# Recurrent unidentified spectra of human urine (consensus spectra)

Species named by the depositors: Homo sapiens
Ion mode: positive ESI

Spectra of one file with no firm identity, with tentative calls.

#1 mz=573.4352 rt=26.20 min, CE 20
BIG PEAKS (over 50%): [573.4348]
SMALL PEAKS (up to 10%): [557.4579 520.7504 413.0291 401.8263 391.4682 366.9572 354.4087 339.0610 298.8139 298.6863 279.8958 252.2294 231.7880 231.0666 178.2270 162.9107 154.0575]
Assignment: The ion is C30H62NaO8+. Another ion of the same compound would help confirm this.

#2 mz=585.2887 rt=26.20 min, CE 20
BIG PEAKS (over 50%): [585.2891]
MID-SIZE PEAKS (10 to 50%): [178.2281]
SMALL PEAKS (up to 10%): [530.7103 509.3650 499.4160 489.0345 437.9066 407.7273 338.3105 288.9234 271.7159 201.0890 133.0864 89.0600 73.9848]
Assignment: By mass alone: 133.0864 C6H13O3+, 89.0600 C4H9O2+. No confident formula. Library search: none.

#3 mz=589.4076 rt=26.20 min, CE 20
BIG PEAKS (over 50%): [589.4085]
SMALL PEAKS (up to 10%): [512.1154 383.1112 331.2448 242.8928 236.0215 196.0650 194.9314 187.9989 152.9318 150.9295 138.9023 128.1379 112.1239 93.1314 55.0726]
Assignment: The ion is C30H62KO8+. Another ion of the same compound would help confirm this.

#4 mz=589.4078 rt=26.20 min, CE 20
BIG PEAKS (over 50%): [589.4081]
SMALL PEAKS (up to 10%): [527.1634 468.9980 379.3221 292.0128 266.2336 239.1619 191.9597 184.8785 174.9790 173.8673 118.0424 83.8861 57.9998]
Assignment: The ion is C30H62KO8+. Another ion of the same compound would help confirm this.

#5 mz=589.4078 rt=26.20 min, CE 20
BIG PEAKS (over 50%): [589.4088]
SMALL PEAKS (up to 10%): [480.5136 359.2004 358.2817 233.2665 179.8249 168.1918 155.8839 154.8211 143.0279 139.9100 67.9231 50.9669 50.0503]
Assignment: The ion is C30H62KO8+. Another ion of the same compound would help confirm this.

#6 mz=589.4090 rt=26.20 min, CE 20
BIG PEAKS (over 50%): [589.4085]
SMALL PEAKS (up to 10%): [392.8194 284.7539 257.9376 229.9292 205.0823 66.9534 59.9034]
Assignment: The ion is C30H62KO8+. Another ion of the same compound would help confirm this.

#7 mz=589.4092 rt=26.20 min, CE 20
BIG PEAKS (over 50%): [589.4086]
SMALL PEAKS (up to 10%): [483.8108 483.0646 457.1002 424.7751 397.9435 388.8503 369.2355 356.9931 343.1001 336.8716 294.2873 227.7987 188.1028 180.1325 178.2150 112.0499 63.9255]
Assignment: Tentative composition C30H62KO8+. Another ion of the same compound would help confirm this.

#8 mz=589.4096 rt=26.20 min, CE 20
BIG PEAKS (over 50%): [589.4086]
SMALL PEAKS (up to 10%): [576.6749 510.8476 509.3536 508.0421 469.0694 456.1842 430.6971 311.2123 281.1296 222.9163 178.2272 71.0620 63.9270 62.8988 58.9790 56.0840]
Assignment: Tentative composition C30H62KO8+. Another ion of the same compound would help confirm this.

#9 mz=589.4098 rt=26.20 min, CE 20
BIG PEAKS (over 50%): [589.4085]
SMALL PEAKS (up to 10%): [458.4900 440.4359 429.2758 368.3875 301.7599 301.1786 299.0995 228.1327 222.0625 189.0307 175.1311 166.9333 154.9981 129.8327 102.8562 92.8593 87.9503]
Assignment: Tentative composition C30H62KO8+. Another ion of the same compound would help confirm this.

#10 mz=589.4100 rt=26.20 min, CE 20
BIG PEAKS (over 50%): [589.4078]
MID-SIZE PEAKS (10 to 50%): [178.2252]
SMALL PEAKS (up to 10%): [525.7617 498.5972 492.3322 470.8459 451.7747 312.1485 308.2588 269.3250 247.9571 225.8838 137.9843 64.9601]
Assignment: Tentative composition C30H62KO8+. Another ion of the same compound would help confirm this.

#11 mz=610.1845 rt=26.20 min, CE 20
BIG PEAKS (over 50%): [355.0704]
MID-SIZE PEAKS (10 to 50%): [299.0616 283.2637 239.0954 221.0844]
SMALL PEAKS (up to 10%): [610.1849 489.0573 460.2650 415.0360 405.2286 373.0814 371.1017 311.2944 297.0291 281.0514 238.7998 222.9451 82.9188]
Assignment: Likely siloxane background ion.

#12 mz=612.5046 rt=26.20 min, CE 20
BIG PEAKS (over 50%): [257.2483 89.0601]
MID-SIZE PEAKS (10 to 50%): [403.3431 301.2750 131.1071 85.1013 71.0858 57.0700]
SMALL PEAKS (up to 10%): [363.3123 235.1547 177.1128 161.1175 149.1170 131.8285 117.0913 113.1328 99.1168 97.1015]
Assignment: Tentatively CCCCCCCCCCCCCCOCC(C)OCC(C)OCCOCCOCCOCCOCCOCCO or a related isomer (C32H66O9, [M+NH4]+).
Assigned peaks: m/z 57.0700 C4H9+; m/z 71.0858 C5H11+; m/z 85.1013 C6H13+; m/z 97.1015 C7H13+; m/z 99.1168 C7H15+; m/z 113.1328 C8H17+; m/z 117.0913 C6H13O2+; m/z 131.1071 C7H15O2+; m/z 149.1170 C7H17O3+; m/z 161.1175 C8H17O3+; m/z 235.1547 C11H23O5+; m/z 257.2483 C16H33O2+; m/z 301.2750 C18H37O3+

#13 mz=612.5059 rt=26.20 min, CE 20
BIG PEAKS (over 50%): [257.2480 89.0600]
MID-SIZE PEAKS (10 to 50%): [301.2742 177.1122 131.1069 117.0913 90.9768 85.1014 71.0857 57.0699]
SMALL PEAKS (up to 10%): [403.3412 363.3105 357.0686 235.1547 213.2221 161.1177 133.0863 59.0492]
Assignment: Tentatively CCCCCCCCCCCCCCOCC(C)OCC(C)OCCOCCOCCOCCOCCOCCO or a related isomer (C32H66O9, [M+NH4]+).
Assigned peaks: m/z 57.0699 C4H9+; m/z 59.0492 C3H7O+; m/z 71.0857 C5H11+; m/z 85.1014 C6H13+; m/z 117.0913 C6H13O2+; m/z 131.1069 C7H15O2+; m/z 161.1177 C8H17O3+; m/z 213.2221 C14H29O+; m/z 235.1547 C11H23O5+; m/z 257.2480 C16H33O2+; m/z 301.2742 C18H37O3+; m/z 363.3105 C20H43O5+

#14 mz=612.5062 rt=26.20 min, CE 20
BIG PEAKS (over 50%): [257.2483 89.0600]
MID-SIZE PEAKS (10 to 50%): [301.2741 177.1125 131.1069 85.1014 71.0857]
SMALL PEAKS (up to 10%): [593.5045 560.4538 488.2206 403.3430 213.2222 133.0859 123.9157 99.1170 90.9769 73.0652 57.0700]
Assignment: Tentatively CCCCCCCCCCCCCCOCC(C)OCC(C)OCCOCCOCCOCCOCCOCCO or a related isomer (C32H66O9, [M+NH4]+). Class: Organooxygen compounds.
Assigned peaks: m/z 57.0700 C4H9+; m/z 71.0857 C5H11+; m/z 73.0652 C4H9O+; m/z 85.1014 C6H13+; m/z 99.1170 C7H15+; m/z 131.1069 C7H15O2+; m/z 213.2222 C14H29O+; m/z 257.2483 C16H33O2+; m/z 301.2741 C18H37O3+; m/z 560.4538 C31H62NO7+

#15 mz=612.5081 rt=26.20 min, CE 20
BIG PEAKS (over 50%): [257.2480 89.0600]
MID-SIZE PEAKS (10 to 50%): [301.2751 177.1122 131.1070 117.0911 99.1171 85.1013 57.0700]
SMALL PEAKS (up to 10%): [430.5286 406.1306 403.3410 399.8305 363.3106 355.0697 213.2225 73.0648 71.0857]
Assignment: Tentatively CCCCCCCCCCCCCCOCC(C)OCC(C)OCCOCCOCCOCCOCCOCCO or a related isomer (C32H66O9, [M+NH4]+).
Assigned peaks: m/z 57.0700 C4H9+; m/z 71.0857 C5H11+; m/z 73.0648 C4H9O+; m/z 85.1013 C6H13+; m/z 99.1171 C7H15+; m/z 117.0911 C6H13O2+; m/z 131.1070 C7H15O2+; m/z 213.2225 C14H29O+; m/z 257.2480 C16H33O2+; m/z 301.2751 C18H37O3+; m/z 363.3106 C20H43O5+

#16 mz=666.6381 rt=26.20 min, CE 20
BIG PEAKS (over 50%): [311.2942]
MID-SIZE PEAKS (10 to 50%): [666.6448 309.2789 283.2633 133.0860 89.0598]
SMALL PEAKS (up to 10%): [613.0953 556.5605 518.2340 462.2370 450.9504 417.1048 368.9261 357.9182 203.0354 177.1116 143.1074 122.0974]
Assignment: By mass alone: 133.0860 C6H13O3+, 89.0598 C4H9O2+. No confident formula. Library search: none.

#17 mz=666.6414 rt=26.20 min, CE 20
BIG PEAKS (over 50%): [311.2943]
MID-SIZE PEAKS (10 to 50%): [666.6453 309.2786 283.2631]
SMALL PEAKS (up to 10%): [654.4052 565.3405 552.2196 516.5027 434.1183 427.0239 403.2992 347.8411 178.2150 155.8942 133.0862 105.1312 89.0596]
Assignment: Ranked ion formulas (unconfirmed): C42H84NO4+ (score 0.74, explains 46%). Assuming C42H84NO4+: fragments: 311.2943 C20H39O2+, 309.2786 C20H37O2+, 283.2631 C18H35O2+. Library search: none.

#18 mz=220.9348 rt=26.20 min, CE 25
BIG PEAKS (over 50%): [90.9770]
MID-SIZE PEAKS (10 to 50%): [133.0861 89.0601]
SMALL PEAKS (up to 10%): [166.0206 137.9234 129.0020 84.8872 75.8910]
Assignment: Likely inorganic or metal-containing ion. A better scan would help confirm this.

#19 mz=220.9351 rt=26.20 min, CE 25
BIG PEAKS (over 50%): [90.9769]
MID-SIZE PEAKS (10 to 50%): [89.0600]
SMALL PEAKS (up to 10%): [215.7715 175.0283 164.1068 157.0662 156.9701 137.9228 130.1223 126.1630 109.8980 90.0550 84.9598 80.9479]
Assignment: Likely inorganic or metal-containing ion. A better scan would help confirm this.

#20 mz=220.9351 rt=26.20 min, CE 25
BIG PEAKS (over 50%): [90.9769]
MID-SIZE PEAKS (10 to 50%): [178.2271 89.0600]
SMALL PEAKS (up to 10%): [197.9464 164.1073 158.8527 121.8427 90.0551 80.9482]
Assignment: Likely inorganic or metal-containing ion. A better scan would help confirm this.

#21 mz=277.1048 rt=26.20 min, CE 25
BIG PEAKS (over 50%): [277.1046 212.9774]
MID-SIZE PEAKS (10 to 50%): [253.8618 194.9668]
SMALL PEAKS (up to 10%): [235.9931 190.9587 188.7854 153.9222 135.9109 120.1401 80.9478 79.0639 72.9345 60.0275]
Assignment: Likely inorganic or metal-containing ion.

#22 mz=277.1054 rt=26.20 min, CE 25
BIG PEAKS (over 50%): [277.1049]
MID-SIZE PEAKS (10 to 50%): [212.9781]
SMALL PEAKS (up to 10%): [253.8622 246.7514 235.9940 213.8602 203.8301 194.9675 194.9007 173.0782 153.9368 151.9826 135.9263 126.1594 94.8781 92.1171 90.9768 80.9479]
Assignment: Likely inorganic or metal-containing ion. A better scan would help confirm this.

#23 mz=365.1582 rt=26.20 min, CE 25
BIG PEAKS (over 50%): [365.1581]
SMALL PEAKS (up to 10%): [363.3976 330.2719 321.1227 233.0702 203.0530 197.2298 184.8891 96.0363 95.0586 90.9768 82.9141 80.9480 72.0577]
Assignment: Tentative composition C14H30KO8+. Another ion of the same compound would help confirm this.

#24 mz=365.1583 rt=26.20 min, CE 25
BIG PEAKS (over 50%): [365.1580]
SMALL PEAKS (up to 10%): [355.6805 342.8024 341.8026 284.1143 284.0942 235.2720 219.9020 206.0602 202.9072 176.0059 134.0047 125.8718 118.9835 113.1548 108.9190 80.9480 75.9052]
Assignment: Tentative composition C14H30KO8+. Another ion of the same compound would help confirm this.

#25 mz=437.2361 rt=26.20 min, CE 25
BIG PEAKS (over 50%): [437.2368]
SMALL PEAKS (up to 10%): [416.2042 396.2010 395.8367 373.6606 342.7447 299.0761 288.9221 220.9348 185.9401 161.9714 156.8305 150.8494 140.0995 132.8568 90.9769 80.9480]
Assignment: The ion is C18H38NaO10+. Another ion of the same compound would help confirm this.
